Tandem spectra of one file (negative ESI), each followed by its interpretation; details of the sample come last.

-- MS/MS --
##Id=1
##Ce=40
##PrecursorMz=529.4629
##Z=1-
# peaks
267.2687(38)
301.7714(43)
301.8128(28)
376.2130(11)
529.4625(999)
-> Ion formula C35H61O3-; adduct and structure open. A better scan would help confirm this. Elutes at 12.1 min.

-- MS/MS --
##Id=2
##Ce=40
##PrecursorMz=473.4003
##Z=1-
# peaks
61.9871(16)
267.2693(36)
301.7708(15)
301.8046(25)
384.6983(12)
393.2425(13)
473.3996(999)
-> Best ion formula, uncertain: C31H53O3-. A better scan would help confirm this. Elutes at 12.1 min.

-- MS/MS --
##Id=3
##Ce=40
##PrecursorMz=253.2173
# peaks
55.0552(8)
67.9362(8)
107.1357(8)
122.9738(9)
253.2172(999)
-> Best ion formula, uncertain: C16H29O2-. A better scan would help confirm this. Elutes at 12.1 min.

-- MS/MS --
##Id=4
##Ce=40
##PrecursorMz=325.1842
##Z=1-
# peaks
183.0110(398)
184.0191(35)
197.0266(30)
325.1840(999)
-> C18H29O3S-; most likely C18H30O3S as [M-H]-. No structure assigned. Class: Benzene and substituted derivatives. A better scan would help confirm this. (p = 0.93). Elutes at 12.1 min.
Possible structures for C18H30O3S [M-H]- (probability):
- 4-dodecan-3-ylbenzenesulfonic acid, CCCCCCCCCC(CC)c1ccc(S(=O)(=O)O)cc1, p=0.16
- 4-dodecan-6-ylbenzenesulfonic acid, CCCCCCC(CCCCC)c1ccc(S(=O)(=O)O)cc1, p=0.11
- 4-dodecan-2-ylbenzenesulfonic acid, CCCCCCCCCCC(C)c1ccc(S(=O)(=O)O)cc1, p=0.06
- Dodecylbenzenesulfonic acid, CCCCCCCCCCCCc1ccc(S(=O)(=O)O)cc1, p=0.05
- other, p=0.62
Assigned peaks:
- 183.0110 C8H7O3S-
- 197.0266 C9H9O3S-
- 325.1840 C18H29O3S- precursor

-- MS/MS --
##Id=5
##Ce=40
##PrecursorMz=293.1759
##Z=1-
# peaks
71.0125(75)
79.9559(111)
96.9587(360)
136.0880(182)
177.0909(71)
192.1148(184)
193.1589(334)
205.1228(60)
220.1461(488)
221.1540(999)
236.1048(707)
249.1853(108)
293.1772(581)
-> Mass differences fit CO2 to 249.1853. Ranked ion formulas (unconfirmed): C17H25O4- (43% of fragment height). If C17H25O4-: main product ions: 249.1853 C16H25O2-, 221.1540 C14H21O2-, 205.1228 C13H17O2-, 193.1589 C13H21O-. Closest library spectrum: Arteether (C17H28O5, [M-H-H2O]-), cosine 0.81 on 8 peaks; too weak to name it. Elutes at 12.1 min.

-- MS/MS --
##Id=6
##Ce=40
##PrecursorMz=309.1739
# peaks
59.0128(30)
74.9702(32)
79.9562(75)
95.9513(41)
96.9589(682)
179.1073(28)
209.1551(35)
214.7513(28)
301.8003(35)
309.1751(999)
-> Ion formula C14H29O5S-; adduct and structure open. A better scan would help confirm this. Elutes at 12.1 min.

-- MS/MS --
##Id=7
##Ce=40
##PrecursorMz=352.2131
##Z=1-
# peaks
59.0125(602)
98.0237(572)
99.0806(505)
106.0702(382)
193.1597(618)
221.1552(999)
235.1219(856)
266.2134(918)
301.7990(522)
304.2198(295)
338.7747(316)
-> Best ion formula, uncertain: C19H30NO5-. A better scan would help confirm this. (p = 0.73). Elutes at 12.1 min.
Assigned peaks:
- 98.0237 C4H4NO2-
- 99.0806 C6H11O-
- 193.1597 C13H21O-
- 221.1552 C14H21O2-
- 235.1219 C13H17NO3-•

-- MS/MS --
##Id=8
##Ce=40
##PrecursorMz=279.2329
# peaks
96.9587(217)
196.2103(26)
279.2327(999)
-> Ion formula C18H31O2-; adduct and structure open. A better scan would help confirm this. Elutes at 12.1 min.

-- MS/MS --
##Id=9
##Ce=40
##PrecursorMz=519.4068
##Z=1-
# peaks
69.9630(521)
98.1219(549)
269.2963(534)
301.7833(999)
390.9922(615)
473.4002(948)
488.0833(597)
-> Best ion formula, uncertain: C32H55O5-. A better scan would help confirm this. Much of the strong signal is not assigned to this ion. Elutes at 12.1 min.

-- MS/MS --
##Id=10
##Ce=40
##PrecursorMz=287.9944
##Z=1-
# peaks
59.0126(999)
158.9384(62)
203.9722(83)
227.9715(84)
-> Ranked ion formulas (unconfirmed): C8H6N3O7S- (77% of fragment height). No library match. Elutes at 12.1 min.

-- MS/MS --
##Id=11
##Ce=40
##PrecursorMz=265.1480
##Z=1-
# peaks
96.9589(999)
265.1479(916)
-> Best ion formula, uncertain: C12H25O4S-. A better scan would help confirm this. Elutes at 12.1 min.

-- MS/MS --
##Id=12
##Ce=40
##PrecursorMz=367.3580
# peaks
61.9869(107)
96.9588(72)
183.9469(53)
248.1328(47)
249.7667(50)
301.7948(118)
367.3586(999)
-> Best ion formula, uncertain: C24H47O2-. A better scan would help confirm this. The spectrum may be mixed. Elutes at 12.1 min.

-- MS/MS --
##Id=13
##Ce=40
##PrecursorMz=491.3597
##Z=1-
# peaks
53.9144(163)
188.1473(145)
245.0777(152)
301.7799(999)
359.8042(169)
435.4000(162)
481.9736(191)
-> Best ion formula, uncertain: C26H51O8-. A better scan would help confirm this. Much of the strong signal is not assigned to this ion. Elutes at 12.1 min.

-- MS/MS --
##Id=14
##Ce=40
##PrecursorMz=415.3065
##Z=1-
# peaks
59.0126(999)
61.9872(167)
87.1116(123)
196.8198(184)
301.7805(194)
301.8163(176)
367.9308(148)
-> Best ion formula, uncertain: C23H43O6-. A better scan would help confirm this. Elutes at 12.1 min.

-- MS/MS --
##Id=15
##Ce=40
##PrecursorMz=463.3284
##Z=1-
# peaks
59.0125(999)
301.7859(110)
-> Best ion formula, uncertain: C24H47O8-. A better scan would help confirm this. Elutes at 12.1 min.

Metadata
Species: Homo sapiens
Instrument: Thermo Q Exactive HF hybrid Orbitrap
Study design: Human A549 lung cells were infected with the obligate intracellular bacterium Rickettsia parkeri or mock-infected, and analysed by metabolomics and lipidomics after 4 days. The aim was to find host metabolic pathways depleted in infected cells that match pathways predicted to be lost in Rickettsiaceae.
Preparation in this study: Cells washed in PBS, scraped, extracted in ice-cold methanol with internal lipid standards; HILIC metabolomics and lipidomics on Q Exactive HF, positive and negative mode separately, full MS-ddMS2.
Material: A549 cells
Strain: A549
Time: 4 days
Treatment: mock infection (DMEM only)
Study: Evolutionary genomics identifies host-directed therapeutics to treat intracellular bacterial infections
